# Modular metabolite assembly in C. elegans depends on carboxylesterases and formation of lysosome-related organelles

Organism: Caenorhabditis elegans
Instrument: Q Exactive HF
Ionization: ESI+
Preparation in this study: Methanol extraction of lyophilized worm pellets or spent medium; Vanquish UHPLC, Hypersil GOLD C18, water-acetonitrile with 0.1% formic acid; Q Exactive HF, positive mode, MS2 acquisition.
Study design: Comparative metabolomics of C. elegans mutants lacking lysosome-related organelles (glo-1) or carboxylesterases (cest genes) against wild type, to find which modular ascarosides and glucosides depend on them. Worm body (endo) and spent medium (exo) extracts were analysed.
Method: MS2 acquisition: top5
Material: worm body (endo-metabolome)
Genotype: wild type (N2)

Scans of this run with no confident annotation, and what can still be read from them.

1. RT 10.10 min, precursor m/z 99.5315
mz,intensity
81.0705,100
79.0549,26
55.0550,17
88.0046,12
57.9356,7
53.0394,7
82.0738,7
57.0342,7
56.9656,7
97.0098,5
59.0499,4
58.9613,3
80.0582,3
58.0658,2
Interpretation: No annotation.

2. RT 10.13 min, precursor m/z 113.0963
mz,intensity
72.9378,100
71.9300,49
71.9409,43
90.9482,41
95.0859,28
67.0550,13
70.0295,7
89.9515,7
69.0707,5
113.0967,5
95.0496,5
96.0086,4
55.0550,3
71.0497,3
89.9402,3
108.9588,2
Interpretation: Ion formula probably C7H13O+. Some main peaks are unassigned, so the spectrum may be mixed.

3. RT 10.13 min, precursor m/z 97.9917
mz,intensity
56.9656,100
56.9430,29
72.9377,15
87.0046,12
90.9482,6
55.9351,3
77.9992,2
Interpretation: Reads as inorganic or metal-containing ion. Estimated probability 0.80.

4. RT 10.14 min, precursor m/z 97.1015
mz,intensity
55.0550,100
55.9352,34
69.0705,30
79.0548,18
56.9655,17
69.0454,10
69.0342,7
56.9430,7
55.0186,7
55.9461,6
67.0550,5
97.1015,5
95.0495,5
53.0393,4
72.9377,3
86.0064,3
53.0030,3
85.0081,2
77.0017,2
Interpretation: Mass differences fit C2H4 to 69.0705, C3H6 to 55.0550. By mass alone: 69.0705 C5H9+, 67.0550 C5H7+.

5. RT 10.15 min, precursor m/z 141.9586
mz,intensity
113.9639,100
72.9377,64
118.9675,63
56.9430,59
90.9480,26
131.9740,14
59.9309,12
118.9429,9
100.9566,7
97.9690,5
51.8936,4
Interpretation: Reads as inorganic or metal-containing ion. Estimated probability 0.80.

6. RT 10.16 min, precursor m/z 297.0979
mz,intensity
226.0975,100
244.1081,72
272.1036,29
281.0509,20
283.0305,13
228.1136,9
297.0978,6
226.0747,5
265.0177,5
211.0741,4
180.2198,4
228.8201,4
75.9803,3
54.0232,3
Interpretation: Ion formula probably C15H13N4O3+. Another ion of the same compound would help confirm this. Some main peaks are unassigned, so the spectrum may be mixed.

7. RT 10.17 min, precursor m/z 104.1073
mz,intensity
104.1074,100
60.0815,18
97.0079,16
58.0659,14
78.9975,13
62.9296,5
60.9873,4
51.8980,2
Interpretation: Tentatively Choline, C[N+](C)(C)CCO or a related isomer (C5H14NO, [M]+).

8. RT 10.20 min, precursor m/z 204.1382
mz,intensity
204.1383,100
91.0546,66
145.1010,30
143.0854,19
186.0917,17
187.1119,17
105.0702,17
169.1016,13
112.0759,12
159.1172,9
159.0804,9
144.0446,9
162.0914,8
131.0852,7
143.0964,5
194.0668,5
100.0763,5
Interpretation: Likely formula C13H17NO ([M+H]+, ion C13H18NO+). Estimated probability 0.71.
Annotated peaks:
- 204.1383 = C13H18NO+ (precursor)
- 187.1119 = C13H15O+
- 169.1016 = C13H13+
- 162.0914 = C10H12NO+
- 159.1172 = C12H15+
- 159.0804 = C11H11O+
- 145.1010 = C11H13+
- 143.0854 = C11H11+
- 131.0852 = C10H11+
- 112.0759 = C6H10NO+
- 105.0702 = C8H9+
- 100.0763 = C5H10NO+
- 91.0546 = C7H7+
